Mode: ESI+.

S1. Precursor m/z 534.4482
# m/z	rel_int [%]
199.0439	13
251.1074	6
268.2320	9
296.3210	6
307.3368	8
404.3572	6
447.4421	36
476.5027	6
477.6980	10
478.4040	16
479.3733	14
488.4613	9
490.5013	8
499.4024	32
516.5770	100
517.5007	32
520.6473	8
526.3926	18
Tentative composition C33H60NO4+. This scan alone may not settle the call. Eluted at 44.7 min.

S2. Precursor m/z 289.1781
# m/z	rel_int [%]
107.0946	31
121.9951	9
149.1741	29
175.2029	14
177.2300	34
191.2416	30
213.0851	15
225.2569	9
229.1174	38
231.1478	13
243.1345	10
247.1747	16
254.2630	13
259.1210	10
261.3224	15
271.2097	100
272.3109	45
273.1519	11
Tentative composition C18H25O3+. This scan alone may not settle the call. Much of the strong signal is not assigned to this ion. Eluted at 44.8 min.

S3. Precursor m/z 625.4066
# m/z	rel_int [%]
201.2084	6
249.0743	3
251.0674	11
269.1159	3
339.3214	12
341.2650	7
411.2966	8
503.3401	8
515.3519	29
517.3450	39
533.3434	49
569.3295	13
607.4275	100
Tentative composition C38H57O7+. This ion alone may not settle the call. Much of the strong signal is not assigned to this ion. Eluted at 44.8 min.

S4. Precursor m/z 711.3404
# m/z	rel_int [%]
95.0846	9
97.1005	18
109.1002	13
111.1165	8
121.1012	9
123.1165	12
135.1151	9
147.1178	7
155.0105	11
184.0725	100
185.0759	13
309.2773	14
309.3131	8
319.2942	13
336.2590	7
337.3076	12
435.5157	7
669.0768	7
Fragments with one fitting formula: 123.1165 C9H15+, 121.1012 C9H13+, 111.1165 C8H15+, 109.1002 C8H13+, 97.1005 C7H13+, 95.0846 C7H11+. Eluted at 44.9 min.

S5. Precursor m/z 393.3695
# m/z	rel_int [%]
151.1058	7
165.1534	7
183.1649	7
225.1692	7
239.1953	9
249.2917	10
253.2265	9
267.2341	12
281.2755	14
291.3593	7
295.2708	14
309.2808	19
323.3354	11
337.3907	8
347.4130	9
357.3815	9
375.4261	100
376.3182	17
Tentative composition C26H49O2+. This scan alone may not settle the call. Much of the strong signal is not assigned to this ion. Eluted at 44.9 min.

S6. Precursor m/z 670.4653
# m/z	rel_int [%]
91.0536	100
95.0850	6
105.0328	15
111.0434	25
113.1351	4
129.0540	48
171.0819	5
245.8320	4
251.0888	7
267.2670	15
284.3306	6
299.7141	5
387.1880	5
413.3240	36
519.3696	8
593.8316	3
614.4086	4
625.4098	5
Candidate ion formulas, none certain: C35H69NNaO7S+ (75% of fragment height). Fragments with one fitting formula: 129.0540 C6H9O3+, 111.0434 C6H7O2+, 95.0850 C7H11+, 91.0536 C7H7+. Eluted at 44.9 min.

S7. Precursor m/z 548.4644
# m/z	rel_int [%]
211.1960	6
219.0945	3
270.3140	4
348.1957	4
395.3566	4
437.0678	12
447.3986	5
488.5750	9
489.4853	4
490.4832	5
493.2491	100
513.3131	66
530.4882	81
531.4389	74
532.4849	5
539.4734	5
Tentative composition C34H62NO4+. Much of the strong signal is not assigned to this ion. Eluted at 45.0 min.

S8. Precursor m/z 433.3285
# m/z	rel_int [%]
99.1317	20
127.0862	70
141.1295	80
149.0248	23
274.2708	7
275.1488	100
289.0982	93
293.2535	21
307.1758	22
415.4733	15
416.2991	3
The ion is C27H45O4+. This scan alone may not settle the call. Much of the strong signal is not assigned to this ion. Eluted at 45.2 min.

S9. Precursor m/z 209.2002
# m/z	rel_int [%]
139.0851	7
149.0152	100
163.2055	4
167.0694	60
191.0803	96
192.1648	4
The ion is C13H25N2+. This scan alone may not settle the call. Much of the strong signal is not assigned to this ion. Eluted at 45.2 min.

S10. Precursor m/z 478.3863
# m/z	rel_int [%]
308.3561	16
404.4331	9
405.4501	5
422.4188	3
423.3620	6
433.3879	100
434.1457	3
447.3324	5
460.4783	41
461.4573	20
Tentative composition C29H52NO4+. Eluted at 45.2 min.
Structure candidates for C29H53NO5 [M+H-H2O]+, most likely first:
Orlistat, CCCCCCCCCCCC(CC1OC(=O)C1CCCCCC)OC(=O)C(CC(C)C)NC=O 0.39
something else 0.61
Peaks:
433.3879: C28H51NO2+•

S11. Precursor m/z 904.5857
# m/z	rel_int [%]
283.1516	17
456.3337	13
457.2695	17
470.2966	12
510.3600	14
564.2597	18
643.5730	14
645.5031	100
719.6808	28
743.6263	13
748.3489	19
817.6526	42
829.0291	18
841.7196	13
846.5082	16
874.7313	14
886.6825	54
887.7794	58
Tentatively the lipid PI 38:4 (C47H83O13P, [M+NH4]+). Eluted at 45.4 min.

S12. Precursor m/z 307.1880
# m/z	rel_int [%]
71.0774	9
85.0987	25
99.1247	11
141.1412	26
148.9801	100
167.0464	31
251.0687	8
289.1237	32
The ion is C18H27O4+. This scan alone may not settle the call. Much of the strong signal is not assigned to this ion. Eluted at 45.4 min.

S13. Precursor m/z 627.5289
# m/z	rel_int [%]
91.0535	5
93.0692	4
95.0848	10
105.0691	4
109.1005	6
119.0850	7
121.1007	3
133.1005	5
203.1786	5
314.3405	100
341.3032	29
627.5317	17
Tentative composition C41H71O4+. Much of the strong signal is not assigned to this ion. Eluted at 45.5 min.

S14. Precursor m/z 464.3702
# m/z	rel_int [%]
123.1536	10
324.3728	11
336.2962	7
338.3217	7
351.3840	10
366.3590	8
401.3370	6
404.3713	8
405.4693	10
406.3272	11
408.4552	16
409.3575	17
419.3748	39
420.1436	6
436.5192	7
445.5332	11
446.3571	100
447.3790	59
Tentative composition C28H50NO4+. Eluted at 45.5 min.

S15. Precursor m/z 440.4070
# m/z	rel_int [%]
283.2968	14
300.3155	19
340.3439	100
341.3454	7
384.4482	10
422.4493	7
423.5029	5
The ion is C27H54NO3+. This scan alone may not settle the call. Much of the strong signal is not assigned to this ion. Eluted at 45.7 min.

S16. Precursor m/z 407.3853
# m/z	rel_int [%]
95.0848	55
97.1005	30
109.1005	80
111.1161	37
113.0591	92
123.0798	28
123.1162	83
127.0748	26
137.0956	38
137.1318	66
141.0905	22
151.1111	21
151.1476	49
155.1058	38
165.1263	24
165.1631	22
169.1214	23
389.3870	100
Likely formula C27H50O2 ([M+H]+, ion C27H51O2+). Eluted at 45.7 min.
Structure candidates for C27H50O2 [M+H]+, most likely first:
CCCCCCCCCCCCCCCCCCCCCCC1=CC(C)OC1=O (in silico) 0.07
something else 0.93
Peaks:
95.0848: C7H11+
97.1005: C7H13+
109.1005: C8H13+
111.1161: C8H15+
113.0591: C6H9O2+
123.0798: C8H11O+
123.1162: C9H15+
127.0748: C7H11O2+
137.0956: C9H13O+
137.1318: C10H17+
141.0905: C8H13O2+
151.1111: C10H15O+
151.1476: C11H19+
155.1058: C9H15O2+
165.1263: C11H17O+
165.1631: C12H21+
169.1214: C10H17O2+

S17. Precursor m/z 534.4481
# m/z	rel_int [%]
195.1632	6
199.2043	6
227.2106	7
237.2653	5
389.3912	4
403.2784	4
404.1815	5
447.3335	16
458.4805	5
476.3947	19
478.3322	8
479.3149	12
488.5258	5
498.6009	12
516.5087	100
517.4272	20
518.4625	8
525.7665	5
Tentative composition C33H60NO4+. Much of the strong signal is not assigned to this ion. Eluted at 45.8 min.

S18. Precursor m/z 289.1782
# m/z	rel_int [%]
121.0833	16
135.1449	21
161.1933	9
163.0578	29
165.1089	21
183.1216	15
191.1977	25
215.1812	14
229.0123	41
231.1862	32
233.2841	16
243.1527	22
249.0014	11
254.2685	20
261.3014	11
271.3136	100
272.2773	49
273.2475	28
Tentative composition C18H25O3+. This scan alone may not settle the call. Much of the strong signal is not assigned to this ion. Eluted at 45.9 min.

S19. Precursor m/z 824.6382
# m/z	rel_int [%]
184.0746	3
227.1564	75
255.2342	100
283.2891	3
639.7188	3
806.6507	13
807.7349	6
The ion is C44H90NO12+. This scan alone may not settle the call. Eluted at 46.0 min.

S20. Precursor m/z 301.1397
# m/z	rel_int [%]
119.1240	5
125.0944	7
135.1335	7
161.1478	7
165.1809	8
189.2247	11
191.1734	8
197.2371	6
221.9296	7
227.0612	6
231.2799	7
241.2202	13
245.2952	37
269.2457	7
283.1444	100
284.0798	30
Tentative composition C16H22NaO4+. This scan alone may not settle the call. Eluted at 46.1 min.

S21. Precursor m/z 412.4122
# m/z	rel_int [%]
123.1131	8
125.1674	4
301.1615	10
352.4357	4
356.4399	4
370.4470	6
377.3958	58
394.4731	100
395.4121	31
Tentative composition C26H54NO2+. This scan alone may not settle the call. Much of the strong signal is not assigned to this ion. Eluted at 46.1 min.

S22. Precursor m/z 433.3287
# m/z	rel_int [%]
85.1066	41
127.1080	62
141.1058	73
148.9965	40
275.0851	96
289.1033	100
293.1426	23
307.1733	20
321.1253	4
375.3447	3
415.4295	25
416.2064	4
The ion is C27H45O4+. This scan alone may not settle the call. Much of the strong signal is not assigned to this ion. Eluted at 46.2 min.

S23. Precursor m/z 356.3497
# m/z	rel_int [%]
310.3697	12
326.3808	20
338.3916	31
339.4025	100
Tentative composition C22H46NO2+. Much of the strong signal is not assigned to this ion. Eluted at 46.3 min.

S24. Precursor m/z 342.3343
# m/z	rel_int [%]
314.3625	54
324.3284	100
Tentative composition C21H44NO2+. Eluted at 46.5 min.

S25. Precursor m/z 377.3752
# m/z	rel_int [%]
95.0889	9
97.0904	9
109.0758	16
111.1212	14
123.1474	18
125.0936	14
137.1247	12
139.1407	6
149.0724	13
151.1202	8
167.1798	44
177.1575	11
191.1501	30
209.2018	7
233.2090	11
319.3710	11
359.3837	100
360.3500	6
Tentative composition C26H49O+. This scan alone may not settle the call. Much of the strong signal is not assigned to this ion. Eluted at 46.5 min.

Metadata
Source: Homo sapiens
MS platform: LTQ Orbitrap Velos
Extract: MPLEx chloroform phase (lipids)
Material: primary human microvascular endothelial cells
Treatment: icMERS-CoV infection
Time: 12 h
Method: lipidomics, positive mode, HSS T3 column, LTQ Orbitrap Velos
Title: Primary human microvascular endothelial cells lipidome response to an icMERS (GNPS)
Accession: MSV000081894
